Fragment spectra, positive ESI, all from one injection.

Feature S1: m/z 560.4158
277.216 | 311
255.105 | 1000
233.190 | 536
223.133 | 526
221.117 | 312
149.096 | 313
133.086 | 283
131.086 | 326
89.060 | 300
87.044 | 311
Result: Ranked ion formulas (unconfirmed): C30H58NO8+ (87% of fragment height). If C30H58NO8+: peaks explained: 277.216 C18H29O2+, 233.190 C16H25O+, 223.133 C13H19O3+, 221.117 C13H17O3+, 149.096 C10H13O+, 131.086 C10H11+, 87.044 C4H7O2+. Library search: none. Retention time: 639 s.

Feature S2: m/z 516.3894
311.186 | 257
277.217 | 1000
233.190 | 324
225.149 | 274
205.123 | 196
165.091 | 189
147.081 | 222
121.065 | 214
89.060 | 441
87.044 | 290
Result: Likely formula C28H50O7 ([M+NH4]+, ion C28H54NO7+). Retention time: 639 s.
Annotated peaks: m/z 87.044 C4H7O2+; m/z 121.065 C8H9O+; m/z 147.081 C10H11O+; m/z 165.091 C10H13O2+; m/z 205.123 C13H17O2+; m/z 225.149 C13H21O3+; m/z 233.190 C16H25O+; m/z 277.217 C18H29O2+
Possible structures for C28H50O7 [M+NH4]+ (probability): CCOCCOCCOCCOCCOCCOCCOc1ccc(C(C)(C)CC(C)(C)C)cc1 (in silico): 7%; CCCCCCCCCCc1ccc(OCCOCCOCCOCCOCCOCCO)cc1: 4%; not listed: 89%

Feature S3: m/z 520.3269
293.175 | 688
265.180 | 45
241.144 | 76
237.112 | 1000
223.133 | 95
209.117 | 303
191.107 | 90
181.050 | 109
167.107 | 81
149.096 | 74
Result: Tentative composition C29H46NO7+. Retention time: 642 s.
Annotated peaks: m/z 149.096 C10H13O+; m/z 167.107 C10H15O2+; m/z 181.050 C9H9O4+; m/z 191.107 C12H15O2+; m/z 209.117 C12H17O3+; m/z 223.133 C13H19O3+; m/z 237.112 C13H17O4+; m/z 241.144 C13H21O4+; m/z 265.180 C16H25O3+; m/z 293.175 C17H25O4+

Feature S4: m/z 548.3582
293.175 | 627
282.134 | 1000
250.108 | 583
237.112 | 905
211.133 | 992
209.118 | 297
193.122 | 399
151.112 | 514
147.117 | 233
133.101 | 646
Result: Tentative composition C31H50NO7+. Retention time: 642 s.
Annotated peaks: m/z 133.101 C10H13+; m/z 147.117 C11H15+; m/z 151.112 C10H15O+; m/z 193.122 C12H17O2+; m/z 209.118 C12H17O3+; m/z 211.133 C12H19O3+; m/z 237.112 C13H17O4+; m/z 250.108 C13H16NO4+; m/z 282.134 C14H20NO5+; m/z 293.175 C17H25O4+

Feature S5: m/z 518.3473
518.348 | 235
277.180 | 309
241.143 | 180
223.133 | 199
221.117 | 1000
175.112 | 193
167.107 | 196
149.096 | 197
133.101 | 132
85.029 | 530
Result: Tentative composition C30H48NO6+. Retention time: 644 s.
Annotated peaks: m/z 85.029 C4H5O2+; m/z 133.101 C10H13+; m/z 149.096 C10H13O+; m/z 167.107 C10H15O2+; m/z 175.112 C12H15O+; m/z 221.117 C13H17O3+; m/z 223.133 C13H19O3+; m/z 241.143 C13H21O4+; m/z 277.180 C17H25O3+; m/z 518.348 C30H48NO6+ precursor

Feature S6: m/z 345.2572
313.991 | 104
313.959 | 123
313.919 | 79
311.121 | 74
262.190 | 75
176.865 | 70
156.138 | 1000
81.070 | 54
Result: Low-mass fragments fit 156.138 C9H18NO+, 81.070 C6H9+. No confident formula. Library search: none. Retention time: 657 s.

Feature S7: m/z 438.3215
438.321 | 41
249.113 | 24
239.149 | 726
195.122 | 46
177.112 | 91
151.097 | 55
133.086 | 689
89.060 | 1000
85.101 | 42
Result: Low-mass fragments fit 151.097 C6H15O4+, 133.086 C6H13O3+, 89.060 C4H9O2+. Often a marker: 133.086 (polyethylene glycol unit), 89.060 (polyethylene glycol unit); isomers are possible. No confident formula. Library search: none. Retention time: 657 s.

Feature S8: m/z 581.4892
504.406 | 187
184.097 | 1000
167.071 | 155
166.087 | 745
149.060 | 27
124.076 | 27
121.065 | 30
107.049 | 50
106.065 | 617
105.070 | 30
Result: Ranked ion formulas (unconfirmed): C34H65N2O5+ (92% of fragment height). If C34H65N2O5+: fragments: 504.406 C31H54NO4+, 184.097 C9H14NO3+, 167.071 C9H11O3+, 166.087 C9H12NO2+, 107.049 C7H7O+, 106.065 C7H8N+. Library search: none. Retention time: 701 s.

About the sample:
Source given for the study: Ocean Environmental Samples
Instrument: Q Exactive
Method: Q Exactive
Setting: ocean, CCE P2107 cruise
Data set: 220420 CCEP2107JA EnvMetabOrbi
Accession: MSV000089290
